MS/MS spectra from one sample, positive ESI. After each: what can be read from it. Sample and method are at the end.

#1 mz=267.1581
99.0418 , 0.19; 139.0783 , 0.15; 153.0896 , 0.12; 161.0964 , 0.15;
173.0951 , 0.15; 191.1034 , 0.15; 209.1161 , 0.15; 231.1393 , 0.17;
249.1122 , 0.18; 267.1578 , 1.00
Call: The ion is C15H23O4+. A better scan would help confirm this. Retention 2.7 min.

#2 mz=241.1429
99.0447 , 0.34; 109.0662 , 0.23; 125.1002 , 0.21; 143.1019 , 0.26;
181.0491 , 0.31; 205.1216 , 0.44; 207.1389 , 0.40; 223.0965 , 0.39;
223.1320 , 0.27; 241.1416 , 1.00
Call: Precursor loses H2O to 223.1320, 2 H2O to 205.1216. By mass alone: 99.0447 C5H7O2+. Retention 2.7 min.

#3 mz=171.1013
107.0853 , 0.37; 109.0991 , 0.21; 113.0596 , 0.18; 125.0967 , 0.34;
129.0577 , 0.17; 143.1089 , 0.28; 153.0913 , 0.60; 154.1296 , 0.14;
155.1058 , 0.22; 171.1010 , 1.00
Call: The ion is C9H15O3+. Retention 2.7 min.

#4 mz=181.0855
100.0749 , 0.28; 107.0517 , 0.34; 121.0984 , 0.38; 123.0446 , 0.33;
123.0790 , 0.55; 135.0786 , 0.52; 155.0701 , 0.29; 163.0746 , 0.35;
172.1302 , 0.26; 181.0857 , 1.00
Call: The ion is C10H13O3+. Retention 2.7 min.

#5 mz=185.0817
107.0907 , 0.06; 123.0813 , 0.10 = C8H11O+ (CH2O3 lost); 125.0589 , 0.12 = C7H9O2+ (C2H4O2 lost); 125.0967 , 0.05;
153.0549 , 0.38 = C8H9O3+ (CH4O lost); 154.0619 , 0.16 = C8H10O3+•; 157.1450 , 0.09; 167.1078 , 0.08;
170.0563 , 0.06 = C8H10O4+•; 185.0807 , 1.00 = C9H13O4+ (precursor)
Call: Likely 3,4,5-Trimethoxyphenol, COc1cc(O)cc(OC)c1OC or a close isomer (C9H12O4, [M+H]+). Likely class: Phenols. Retention 2.7 min.
Possible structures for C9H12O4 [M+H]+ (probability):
  3,4,5-Trimethoxyphenol, COc1cc(O)cc(OC)c1OC, p=0.22
  2,4,5-trimethoxyphenol, COc1cc(OC)c(OC)cc1O, p=0.06
  2,3,5-trimethoxyphenol, COc1cc(O)c(OC)c(OC)c1, p=0.04
  none of these, p=0.68

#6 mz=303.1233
137.0599 , 1.00 = C8H9O2+; 138.0636 , 0.11; 179.0674 , 0.07; 182.0794 , 0.05;
267.1981 , 0.04; 269.1337 , 0.04; 273.1115 , 0.04 = C16H17O4+ (CH2O lost); 285.1107 , 0.04 = C17H17O4+ (H2O lost)
Call: Likely formula C17H18O5 ([M+H]+, ion C17H19O5+). Retention 2.7 min.

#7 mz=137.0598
94.0403 , 0.10 = C6H6O+•; 109.0644 , 0.08 = C7H9O+ (CO lost); 119.0460 , 0.07; 122.0329 , 0.02;
123.0981 , 0.03; 137.0603 , 1.00 = C8H9O2+ (precursor)
Call: Likely formula C8H8O2 ([M+H]+, ion C8H9O2+). Retention 2.7 min.
Possible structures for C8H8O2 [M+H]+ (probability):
  4-ethylcyclohexa-3,5-diene-1,2-dione, CCC1=CC(=O)C(=O)C=C1, p=0.18
  2-propan-2-ylidenecyclopent-4-ene-1,3-dione, CC(C)=C1C(=O)C=CC1=O, p=0.15
  2,6-Dimethylbenzoquinone, CC1=CC(=O)C=C(C)C1=O, p=0.07
  none of these, p=0.60

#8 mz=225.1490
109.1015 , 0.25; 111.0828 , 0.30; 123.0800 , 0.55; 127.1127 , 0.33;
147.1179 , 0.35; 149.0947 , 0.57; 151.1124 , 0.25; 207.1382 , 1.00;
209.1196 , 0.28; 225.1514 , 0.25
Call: Likely formula C13H20O3 ([M+H]+, ion C13H21O3+). Retention 2.7 min.

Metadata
Listed for the study as a whole: Homo sapiens, environmental samples
Instrument: maXis
Preparation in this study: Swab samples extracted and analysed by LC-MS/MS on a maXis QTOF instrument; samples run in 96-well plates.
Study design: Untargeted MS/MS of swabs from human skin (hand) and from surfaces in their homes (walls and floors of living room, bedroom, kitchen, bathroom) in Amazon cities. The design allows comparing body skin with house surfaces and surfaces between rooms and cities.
Material: house wall surface
Dataset: Amazon skin and environmental samples
Keywords: Amazon, skin, environment
MassIVE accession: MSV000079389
